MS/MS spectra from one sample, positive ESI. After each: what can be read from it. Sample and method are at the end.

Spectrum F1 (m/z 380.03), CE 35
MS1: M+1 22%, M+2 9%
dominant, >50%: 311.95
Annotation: Likely inorganic or metal-containing ion. This scan alone may not settle the call. Confidence 0.78. tR 521 s.

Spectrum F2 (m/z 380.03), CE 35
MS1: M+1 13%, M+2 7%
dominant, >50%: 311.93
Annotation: Likely inorganic or metal-containing ion. This scan alone may not settle the call. Confidence 0.78. tR 523 s.

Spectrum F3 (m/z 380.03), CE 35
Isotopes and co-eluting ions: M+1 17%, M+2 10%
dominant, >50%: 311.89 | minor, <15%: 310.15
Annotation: Likely inorganic or metal-containing ion. This scan alone may not settle the call. Confidence 0.78. tR 525 s.

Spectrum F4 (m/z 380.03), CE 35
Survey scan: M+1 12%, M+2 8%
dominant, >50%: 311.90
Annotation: Likely inorganic or metal-containing ion. This scan alone may not settle the call. Confidence 0.78. tR 527 s.

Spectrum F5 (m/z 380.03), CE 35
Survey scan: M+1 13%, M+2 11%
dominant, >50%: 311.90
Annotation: Likely inorganic or metal-containing ion. This scan alone may not settle the call. Confidence 0.78. tR 534 s.

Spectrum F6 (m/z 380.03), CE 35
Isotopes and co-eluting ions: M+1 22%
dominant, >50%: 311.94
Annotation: Likely inorganic or metal-containing ion. This scan alone may not settle the call. Confidence 0.78. tR 542 s.

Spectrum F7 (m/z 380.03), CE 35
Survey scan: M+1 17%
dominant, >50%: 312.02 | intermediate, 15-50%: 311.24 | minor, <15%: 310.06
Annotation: Likely inorganic or metal-containing ion. This scan alone may not settle the call. Confidence 0.78. tR 543 s.

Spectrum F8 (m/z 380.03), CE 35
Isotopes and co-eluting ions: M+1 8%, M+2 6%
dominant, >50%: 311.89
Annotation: Likely inorganic or metal-containing ion. This scan alone may not settle the call. Confidence 0.78. tR 545 s.

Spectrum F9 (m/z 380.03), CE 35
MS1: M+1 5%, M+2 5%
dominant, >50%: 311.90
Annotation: Likely inorganic or metal-containing ion. This scan alone may not settle the call. Confidence 0.78. tR 547 s.

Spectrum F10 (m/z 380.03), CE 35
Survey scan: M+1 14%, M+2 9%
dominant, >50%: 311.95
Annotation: Likely inorganic or metal-containing ion. This scan alone may not settle the call. Confidence 0.78. tR 551 s.

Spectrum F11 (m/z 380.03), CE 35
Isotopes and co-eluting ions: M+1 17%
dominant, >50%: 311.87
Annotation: Likely inorganic or metal-containing ion. This scan alone may not settle the call. Confidence 0.78. tR 552 s.

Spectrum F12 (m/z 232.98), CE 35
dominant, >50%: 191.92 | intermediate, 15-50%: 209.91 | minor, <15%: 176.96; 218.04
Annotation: Likely inorganic or metal-containing ion. Confidence 0.65. tR 560 s.

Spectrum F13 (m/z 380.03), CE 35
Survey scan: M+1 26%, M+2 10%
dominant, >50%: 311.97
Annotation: Likely inorganic or metal-containing ion. This scan alone may not settle the call. Confidence 0.78. tR 577 s.

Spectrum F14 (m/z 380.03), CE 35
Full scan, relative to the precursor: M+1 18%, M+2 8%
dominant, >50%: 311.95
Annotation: Likely inorganic or metal-containing ion. This scan alone may not settle the call. Confidence 0.78. tR 580 s.

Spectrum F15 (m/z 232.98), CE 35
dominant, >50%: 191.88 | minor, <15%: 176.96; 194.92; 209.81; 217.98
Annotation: Likely inorganic or metal-containing ion. Confidence 0.65. tR 581 s.

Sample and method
Acquired on: LTQ-FT (Thermo Fisher Scientific)
Run details: blank or medium control
Data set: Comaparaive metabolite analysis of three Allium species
